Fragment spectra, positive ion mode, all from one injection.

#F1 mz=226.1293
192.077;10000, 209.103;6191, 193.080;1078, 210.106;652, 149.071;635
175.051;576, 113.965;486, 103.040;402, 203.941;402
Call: Tentative composition C9H16N5O2+. Much of the strong signal is not assigned to this ion. Observed at 28 s.

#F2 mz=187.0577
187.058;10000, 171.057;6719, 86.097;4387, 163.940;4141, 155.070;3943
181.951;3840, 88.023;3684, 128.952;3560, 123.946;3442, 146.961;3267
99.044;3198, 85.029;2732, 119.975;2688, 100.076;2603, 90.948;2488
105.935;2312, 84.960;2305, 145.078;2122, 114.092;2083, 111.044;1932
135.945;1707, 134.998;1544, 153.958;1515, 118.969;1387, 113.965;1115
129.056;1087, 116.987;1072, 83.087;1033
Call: No confident match or formula. Observed at 29 s.

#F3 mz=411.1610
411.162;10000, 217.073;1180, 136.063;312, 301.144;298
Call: Tentative composition C18H28NaO9+. This ion alone may not settle the call. Confidence 0.80. Observed at 30 s.
Annotated peaks: 411.162 = C18H28NaO9+ (precursor); 301.144 = C16H22NaO4+; 217.073 = C9H13O6+

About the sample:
Organism or sample type: Homo sapiens
Mass spectrometer: Q Exactive
Study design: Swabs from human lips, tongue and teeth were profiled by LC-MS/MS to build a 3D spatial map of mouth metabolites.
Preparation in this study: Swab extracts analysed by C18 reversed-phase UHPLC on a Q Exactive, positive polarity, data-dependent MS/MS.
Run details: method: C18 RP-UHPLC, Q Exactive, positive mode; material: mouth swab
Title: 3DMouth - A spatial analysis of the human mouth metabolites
